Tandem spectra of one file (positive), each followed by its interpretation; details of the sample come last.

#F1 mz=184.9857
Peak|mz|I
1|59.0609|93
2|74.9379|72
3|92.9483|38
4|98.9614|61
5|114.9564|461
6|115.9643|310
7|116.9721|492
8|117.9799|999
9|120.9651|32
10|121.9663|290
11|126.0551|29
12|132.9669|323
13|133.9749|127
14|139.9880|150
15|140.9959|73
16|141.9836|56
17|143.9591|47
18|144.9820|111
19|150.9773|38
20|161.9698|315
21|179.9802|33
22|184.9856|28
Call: Reads as inorganic or metal-containing ion. Confidence 0.80. RT 7.3 min.

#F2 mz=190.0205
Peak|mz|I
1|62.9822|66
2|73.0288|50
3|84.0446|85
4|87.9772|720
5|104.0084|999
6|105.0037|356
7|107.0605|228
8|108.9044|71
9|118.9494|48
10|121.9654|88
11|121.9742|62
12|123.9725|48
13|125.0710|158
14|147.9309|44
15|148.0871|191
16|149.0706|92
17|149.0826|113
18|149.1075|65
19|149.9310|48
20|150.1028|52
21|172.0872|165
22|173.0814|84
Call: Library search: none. Formula: undetermined. RT 7.3 min.

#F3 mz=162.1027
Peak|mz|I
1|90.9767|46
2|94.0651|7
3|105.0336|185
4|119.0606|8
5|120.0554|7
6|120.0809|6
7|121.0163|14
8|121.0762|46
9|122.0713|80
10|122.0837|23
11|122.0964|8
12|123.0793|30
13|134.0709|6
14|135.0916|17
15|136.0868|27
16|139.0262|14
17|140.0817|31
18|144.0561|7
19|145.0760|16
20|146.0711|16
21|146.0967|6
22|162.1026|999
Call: C9H12N3+; most likely C9H11N3 as [M+H]+. No structure assigned. RT 7.3 min.

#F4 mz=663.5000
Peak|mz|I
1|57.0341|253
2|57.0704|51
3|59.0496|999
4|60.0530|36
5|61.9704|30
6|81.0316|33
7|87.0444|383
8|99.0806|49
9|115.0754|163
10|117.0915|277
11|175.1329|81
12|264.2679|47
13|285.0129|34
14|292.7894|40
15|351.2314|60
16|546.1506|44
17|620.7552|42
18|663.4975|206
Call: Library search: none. Formula: undetermined. Small ions: 87.0444 C4H7O2+, 59.0496 C3H7O+, 57.0704 C4H9+, 57.0341 C3H5O+. RT 7.0 min.

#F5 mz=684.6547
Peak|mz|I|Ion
1|55.0549|109|C4H7+
2|59.0497|125|C3H7O+
3|60.0450|995|C2H6NO+
4|67.0546|116|C5H7+
5|69.0704|93|C5H9+
6|79.0547|84|C6H7+
7|81.0702|323|C6H9+
8|83.0858|299|C6H11+
9|86.0601|102|C4H8NO+
10|95.0857|280|C7H11+
11|97.1014|90|C7H13+
12|109.1014|126|C8H13+
13|252.2678|91|C17H34N+
14|264.2685|559|C18H34N+
15|265.2518|194|C18H33O+
16|282.2789|999|C18H36NO+
17|283.2821|205|
18|300.2899|417|C18H38NO2+
19|339.2907|322|C21H39O3+
20|644.5991|271|
21|666.6407|353|C42H84NO4+ (H2O lost)
22|667.6403|76|
Call: Ion formula probably C42H86NO5+. The call may need more than this one scan. Confidence 0.63. RT 7.0 min.

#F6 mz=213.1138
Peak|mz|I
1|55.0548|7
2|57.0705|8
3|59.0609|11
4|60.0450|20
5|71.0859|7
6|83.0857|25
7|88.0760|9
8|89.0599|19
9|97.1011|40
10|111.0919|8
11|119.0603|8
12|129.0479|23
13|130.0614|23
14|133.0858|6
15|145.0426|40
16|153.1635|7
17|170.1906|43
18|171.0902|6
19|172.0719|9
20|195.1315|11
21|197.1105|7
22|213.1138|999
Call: Ion formula probably C12H13N4+. This ion alone may not settle the call. RT 7.3 min.

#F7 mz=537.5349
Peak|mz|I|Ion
1|61.9856|14|
2|73.0289|17|
3|99.0384|16|
4|103.8654|17|
5|264.2693|40|C18H34N+
6|281.2951|325|C18H37N2+
7|282.2786|999|C18H36NO+
8|283.2823|149|
9|299.3048|242|C18H39N2O+
10|449.1181|18|
11|537.5324|33|C34H69N2O2+ precursor
Call: Tentatively N-[2-(hexadecanoylamino)ethyl]hexadecanamide, CCCCCCCCCCCCCCCC(=O)NCCNC(=O)CCCCCCCCCCCCCCC or a related isomer (C34H68N2O2, [M+H]+). Likely class: Fatty Acyls. Confidence 0.68. RT 7.4 min.
Structure candidates for C34H68N2O2 [M+H]+, most likely first: N-[2-(hexadecanoylamino)ethyl]hexadecanamide, CCCCCCCCCCCCCCCC(=O)NCCNC(=O)CCCCCCCCCCCCCCC, p=0.68; not listed, p=0.32

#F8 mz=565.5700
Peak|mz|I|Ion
1|57.0706|25|
2|61.0764|14|
3|69.0703|12|
4|81.0699|14|
5|90.9767|15|
6|95.0857|17|
7|139.0924|12|
8|226.9521|17|
9|264.2690|19|
10|281.2958|330|C18H37N2+
11|282.2784|957|C18H36NO+
12|283.2819|197|
13|285.2417|13|
14|299.3051|231|C18H39N2O+
15|300.3083|23|
16|309.3261|263|C20H41N2+
17|310.3091|999|C20H40NO+
18|311.3128|205|
19|327.3372|218|C20H43N2O+
20|328.3394|24|
21|565.5688|104|C36H73N2O2+ precursor
Call: Likely N-[2-(hexadecanoylamino)ethyl]octadecanamide, CCCCCCCCCCCCCCCCCC(=O)NCCNC(=O)CCCCCCCCCCCCCCC or a close isomer (C36H72N2O2, [M+H]+). Likely class: Fatty Acyls. Confidence 0.73. RT 7.0 min.
Structure candidates for C36H72N2O2 [M+H]+, most likely first: N-[2-(hexadecanoylamino)ethyl]octadecanamide, CCCCCCCCCCCCCCCCCC(=O)NCCNC(=O)CCCCCCCCCCCCCCC, p=0.73; not listed, p=0.27

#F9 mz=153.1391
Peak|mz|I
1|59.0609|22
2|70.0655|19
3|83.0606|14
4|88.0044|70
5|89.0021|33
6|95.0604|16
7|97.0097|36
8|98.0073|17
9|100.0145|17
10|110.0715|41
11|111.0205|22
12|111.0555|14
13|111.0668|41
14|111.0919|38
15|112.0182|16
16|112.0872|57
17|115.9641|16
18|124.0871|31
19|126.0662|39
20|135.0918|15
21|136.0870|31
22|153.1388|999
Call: Ion formula probably C9H17N2+. A better scan would help confirm this. RT 7.1 min.

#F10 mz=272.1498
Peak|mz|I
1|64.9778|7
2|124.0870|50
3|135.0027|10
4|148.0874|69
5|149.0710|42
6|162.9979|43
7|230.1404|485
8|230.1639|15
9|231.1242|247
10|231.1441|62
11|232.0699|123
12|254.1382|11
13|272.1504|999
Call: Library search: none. Ranked ion formulas (unconfirmed): C13H22NO5+ (score 0.85, explains 42%). The first would be C13H21NO5 as [M+H]+. Under C13H22NO5+: fragments: 231.1242 C11H19O5+, 230.1404 C11H20NO4+. Precursor loses C2H2O to 230.1404. RT 7.1 min.

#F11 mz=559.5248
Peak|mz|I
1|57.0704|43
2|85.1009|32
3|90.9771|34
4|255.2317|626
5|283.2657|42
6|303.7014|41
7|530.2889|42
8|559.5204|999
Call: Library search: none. Formula: undetermined. Small ions: 85.1009 C6H13+, 57.0704 C4H9+. RT 7.3 min.

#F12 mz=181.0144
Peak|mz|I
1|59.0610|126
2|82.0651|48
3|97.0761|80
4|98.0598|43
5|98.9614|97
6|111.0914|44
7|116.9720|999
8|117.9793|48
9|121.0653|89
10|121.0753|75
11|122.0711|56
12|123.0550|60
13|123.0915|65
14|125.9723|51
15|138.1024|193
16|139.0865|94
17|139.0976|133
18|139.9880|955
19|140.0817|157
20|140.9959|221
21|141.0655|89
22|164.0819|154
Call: Likely nickel adduct ion: NiC6H9N3+. Confidence 0.54. RT 7.2 min.

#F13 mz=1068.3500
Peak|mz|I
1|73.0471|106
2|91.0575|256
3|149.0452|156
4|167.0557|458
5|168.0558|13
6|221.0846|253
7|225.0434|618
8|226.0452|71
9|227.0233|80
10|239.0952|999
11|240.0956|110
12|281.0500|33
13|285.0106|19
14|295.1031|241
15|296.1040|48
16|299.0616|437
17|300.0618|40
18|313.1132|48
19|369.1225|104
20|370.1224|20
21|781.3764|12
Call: Reads as siloxane background ion. Confidence 0.95. RT 7.0 min.

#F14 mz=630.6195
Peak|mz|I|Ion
1|56.0500|13|
2|67.0546|15|
3|81.0702|13|
4|82.0652|40|
5|90.9766|12|
6|93.0700|16|
7|95.0859|38|
8|109.1015|11|
9|250.2530|94|C17H32N+
10|251.2547|10|
11|252.2686|12|
12|262.2530|999|C18H32N+
13|263.2566|171|
14|264.2690|147|C18H34N+
15|265.2708|15|
16|280.2636|101|C18H34NO+
17|281.2447|12|
18|319.1881|11|
19|368.3888|12|
20|630.6215|27|C42H80NO2+ precursor
Call: Likely the lipid Cer 42:2;O2 (C42H81NO3, [M+H-H2O]+). Confidence 0.72. RT 7.2 min.

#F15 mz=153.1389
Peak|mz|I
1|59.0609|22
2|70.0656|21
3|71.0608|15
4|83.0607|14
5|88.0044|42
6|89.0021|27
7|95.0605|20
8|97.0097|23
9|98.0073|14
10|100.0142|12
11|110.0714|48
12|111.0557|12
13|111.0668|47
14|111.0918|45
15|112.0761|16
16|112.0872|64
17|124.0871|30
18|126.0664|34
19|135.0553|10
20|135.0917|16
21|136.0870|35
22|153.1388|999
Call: Ion formula probably C9H17N2+. A better scan would help confirm this. RT 7.3 min.

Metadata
Source: Homo sapiens
Acquired on: Q Exactive
Sample: material: feces; method: C18 reverse phase, positive ESI, Q Exactive; extract: ethanol-water (9:1); time: day 7
